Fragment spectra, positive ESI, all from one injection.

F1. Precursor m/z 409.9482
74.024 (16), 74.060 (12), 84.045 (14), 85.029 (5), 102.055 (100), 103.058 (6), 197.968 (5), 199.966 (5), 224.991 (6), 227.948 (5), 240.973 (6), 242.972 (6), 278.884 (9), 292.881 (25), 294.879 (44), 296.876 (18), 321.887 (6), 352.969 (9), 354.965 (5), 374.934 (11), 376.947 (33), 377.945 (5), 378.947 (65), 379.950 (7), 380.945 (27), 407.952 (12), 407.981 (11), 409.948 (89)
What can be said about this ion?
Likely inorganic or metal-containing ion. (p = 0.80). RT 374 s.

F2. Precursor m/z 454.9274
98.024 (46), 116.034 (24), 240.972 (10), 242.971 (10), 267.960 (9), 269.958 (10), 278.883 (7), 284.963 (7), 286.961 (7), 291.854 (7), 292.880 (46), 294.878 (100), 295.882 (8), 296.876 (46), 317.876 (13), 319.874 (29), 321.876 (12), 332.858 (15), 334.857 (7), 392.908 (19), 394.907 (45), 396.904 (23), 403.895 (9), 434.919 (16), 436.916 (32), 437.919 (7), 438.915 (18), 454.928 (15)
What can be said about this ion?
Likely inorganic or metal-containing ion. (p = 0.80). RT 375 s.

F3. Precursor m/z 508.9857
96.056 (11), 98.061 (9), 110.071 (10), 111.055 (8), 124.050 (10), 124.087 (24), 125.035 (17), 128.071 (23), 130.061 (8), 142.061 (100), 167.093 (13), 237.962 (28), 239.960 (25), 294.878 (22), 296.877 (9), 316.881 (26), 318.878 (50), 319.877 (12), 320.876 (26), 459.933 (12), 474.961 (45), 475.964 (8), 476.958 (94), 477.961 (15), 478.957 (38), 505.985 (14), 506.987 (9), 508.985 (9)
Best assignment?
Likely inorganic or metal-containing ion. (p = 0.80). RT 378 s.

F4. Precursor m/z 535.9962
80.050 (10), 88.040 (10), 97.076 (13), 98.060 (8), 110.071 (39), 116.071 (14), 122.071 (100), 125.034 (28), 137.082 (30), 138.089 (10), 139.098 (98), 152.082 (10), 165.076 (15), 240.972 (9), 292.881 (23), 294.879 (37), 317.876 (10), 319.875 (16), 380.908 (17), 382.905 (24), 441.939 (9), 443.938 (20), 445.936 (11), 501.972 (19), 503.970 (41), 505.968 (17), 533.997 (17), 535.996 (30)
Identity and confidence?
Precursor loses CH4O to 503.970. By mass alone: 152.082 C7H10N3O+, 139.098 C6H11N4+, 125.034 C5H5N2O2+, 122.071 C6H8N3+, 116.071 C5H10NO2+, 110.071 C5H8N3+, 97.076 C5H9N2+, 88.040 C3H6NO2+, 80.050 C5H6N+. RT 381 s.

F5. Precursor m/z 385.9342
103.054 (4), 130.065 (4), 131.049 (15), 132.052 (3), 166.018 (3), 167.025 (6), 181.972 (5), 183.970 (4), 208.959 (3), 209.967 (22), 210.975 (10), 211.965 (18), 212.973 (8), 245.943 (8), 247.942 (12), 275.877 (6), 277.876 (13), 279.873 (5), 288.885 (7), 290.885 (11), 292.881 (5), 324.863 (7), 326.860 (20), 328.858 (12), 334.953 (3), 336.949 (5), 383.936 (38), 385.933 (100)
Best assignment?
Likely inorganic or metal-containing ion. (p = 0.80). RT 382 s.

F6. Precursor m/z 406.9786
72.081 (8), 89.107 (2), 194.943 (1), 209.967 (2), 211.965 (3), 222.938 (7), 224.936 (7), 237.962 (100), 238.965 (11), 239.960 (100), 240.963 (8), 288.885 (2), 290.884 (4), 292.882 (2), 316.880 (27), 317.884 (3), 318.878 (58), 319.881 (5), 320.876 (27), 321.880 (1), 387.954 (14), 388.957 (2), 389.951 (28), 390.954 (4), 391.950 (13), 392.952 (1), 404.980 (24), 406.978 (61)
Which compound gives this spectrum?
Likely inorganic or metal-containing ion. (p = 0.80). RT 383 s.

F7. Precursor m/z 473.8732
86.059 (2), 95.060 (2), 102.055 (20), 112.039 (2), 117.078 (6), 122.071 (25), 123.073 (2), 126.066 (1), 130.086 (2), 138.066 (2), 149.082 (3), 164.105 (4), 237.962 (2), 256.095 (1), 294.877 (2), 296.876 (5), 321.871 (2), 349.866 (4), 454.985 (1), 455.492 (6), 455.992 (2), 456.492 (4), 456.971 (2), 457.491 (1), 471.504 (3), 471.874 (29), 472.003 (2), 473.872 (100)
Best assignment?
By mass alone: 138.066 C6H8N3O+, 122.071 C6H8N3+, 112.039 C5H6NO2+, 102.055 C4H8NO2+, 95.060 C5H7N2+. RT 383 s.

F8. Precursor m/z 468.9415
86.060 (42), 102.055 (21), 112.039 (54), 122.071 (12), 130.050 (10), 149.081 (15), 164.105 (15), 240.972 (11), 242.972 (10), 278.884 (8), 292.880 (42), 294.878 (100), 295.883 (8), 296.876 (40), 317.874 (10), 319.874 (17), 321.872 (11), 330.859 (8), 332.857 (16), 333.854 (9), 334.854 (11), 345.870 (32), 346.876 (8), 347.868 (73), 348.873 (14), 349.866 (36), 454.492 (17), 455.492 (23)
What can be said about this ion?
Likely inorganic or metal-containing ion. (p = 0.80). RT 384 s.

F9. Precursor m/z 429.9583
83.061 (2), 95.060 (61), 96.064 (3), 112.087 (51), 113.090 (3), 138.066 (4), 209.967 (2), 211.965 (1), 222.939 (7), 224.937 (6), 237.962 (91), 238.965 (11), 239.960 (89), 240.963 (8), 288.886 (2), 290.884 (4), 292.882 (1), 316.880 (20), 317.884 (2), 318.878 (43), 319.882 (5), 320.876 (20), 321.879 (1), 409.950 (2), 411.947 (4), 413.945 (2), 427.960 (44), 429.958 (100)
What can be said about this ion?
Likely inorganic or metal-containing ion. (p = 0.80). RT 385 s.

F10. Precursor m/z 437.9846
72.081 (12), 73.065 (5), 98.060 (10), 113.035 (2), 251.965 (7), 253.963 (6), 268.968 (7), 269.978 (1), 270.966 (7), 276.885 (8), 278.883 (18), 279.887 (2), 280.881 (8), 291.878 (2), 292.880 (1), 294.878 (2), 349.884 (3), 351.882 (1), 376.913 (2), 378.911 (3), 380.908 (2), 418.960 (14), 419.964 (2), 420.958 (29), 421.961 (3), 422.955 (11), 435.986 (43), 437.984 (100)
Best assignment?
Likely inorganic or metal-containing ion. (p = 0.80). RT 385 s.

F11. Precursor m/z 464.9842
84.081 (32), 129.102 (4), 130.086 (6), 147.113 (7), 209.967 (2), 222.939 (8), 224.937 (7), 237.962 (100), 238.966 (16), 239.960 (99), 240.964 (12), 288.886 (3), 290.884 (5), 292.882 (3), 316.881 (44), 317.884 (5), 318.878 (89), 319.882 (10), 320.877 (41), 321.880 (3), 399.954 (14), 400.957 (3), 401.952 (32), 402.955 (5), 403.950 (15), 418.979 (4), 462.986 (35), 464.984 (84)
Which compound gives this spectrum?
Likely inorganic or metal-containing ion. (p = 0.80). RT 386 s.

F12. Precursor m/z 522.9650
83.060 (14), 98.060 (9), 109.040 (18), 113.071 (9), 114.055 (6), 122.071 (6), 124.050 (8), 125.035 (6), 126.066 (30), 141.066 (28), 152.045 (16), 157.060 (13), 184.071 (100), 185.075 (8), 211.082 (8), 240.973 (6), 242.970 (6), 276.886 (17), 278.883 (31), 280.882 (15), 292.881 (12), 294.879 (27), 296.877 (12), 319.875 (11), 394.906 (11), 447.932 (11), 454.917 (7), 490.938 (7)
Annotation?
Precursor loses C2H5NO2 to 447.932. By mass alone: 157.060 C6H9N2O3+, 152.045 C6H6N3O2+, 141.066 C6H9N2O2+, 126.066 C5H8N3O+, 125.035 C5H5N2O2+, 124.050 C5H6N3O+, 122.071 C6H8N3+, 114.055 C5H8NO2+, 113.071 C5H9N2O+, 109.040 C5H5N2O+, 83.060 C4H7N2+. RT 387 s.

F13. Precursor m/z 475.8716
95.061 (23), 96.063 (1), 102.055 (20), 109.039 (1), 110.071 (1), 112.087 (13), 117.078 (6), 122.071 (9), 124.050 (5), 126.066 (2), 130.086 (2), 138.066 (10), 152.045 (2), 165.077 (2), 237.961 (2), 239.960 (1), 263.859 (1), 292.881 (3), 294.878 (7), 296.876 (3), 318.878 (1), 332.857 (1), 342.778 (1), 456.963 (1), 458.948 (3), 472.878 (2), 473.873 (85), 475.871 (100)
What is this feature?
By mass alone: 138.066 C6H8N3O+, 124.050 C5H6N3O+, 122.071 C6H8N3+, 112.087 C5H10N3+, 102.055 C4H8NO2+, 95.061 C5H7N2+. RT 389 s.

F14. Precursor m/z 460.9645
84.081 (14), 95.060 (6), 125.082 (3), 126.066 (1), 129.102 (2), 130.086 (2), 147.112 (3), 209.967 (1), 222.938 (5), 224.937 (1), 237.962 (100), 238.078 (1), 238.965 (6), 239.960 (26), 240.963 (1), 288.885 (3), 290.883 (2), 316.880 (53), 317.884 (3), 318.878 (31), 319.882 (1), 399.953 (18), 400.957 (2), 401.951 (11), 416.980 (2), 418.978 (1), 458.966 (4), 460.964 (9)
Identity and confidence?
Likely inorganic or metal-containing ion. (p = 0.80). RT 390 s.

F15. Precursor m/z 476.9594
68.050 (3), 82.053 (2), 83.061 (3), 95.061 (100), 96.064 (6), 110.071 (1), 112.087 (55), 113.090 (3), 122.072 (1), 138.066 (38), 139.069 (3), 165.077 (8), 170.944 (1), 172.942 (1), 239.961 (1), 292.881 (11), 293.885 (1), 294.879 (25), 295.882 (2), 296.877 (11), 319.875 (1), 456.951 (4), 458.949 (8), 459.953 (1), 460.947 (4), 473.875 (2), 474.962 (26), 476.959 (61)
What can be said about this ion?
By mass alone: 138.066 C6H8N3O+, 112.087 C5H10N3+, 95.061 C5H7N2+. RT 391 s.

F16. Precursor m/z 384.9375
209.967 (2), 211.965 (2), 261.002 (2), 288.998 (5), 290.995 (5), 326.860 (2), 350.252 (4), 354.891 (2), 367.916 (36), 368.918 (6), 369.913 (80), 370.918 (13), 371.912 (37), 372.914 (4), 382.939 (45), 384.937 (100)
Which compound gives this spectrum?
Likely inorganic or metal-containing ion. (p = 0.80). RT 392 s.

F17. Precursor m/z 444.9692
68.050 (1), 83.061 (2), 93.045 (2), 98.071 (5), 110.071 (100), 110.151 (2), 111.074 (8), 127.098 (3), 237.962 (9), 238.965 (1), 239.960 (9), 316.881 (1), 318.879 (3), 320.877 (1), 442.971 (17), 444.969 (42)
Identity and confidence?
By mass alone: 110.071 C5H8N3+, 98.071 C4H8N3+. RT 393 s.

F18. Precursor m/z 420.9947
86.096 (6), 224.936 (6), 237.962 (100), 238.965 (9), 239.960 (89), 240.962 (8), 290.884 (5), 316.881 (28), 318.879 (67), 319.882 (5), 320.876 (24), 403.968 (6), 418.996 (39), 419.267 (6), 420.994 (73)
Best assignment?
Likely inorganic or metal-containing ion. (p = 0.80). RT 394 s.

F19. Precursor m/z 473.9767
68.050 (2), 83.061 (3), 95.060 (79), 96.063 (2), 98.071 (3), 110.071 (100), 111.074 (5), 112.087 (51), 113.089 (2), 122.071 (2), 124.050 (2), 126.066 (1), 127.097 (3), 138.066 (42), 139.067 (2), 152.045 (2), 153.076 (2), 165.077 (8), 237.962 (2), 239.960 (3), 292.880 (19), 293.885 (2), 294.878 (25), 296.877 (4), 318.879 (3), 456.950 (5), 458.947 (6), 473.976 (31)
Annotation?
Likely formula C15H17Br2N5O3 ([M+H]+, ion C15H18Br2N5O3+). (p = 0.73). RT 395 s.
Fragment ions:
95.060 C5H7N2+
110.071 C5H8N3+
112.087 C5H10N3+
138.066 C6H8N3O+
165.077 C7H9N4O+
296.877 C7H7Br2O3+
456.950 C15H15Br2N4O3+ (NH3 lost)
473.976 C15H18Br2N5O3+ (precursor)

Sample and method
Sample origin: Verongula (sponge)
Sample metadata: material: frozen sponge tissue; method: C18 reversed phase, positive ESI, Bruker ImpactII Qq-TOF; extract: dichloromethane-methanol (1:1)
Data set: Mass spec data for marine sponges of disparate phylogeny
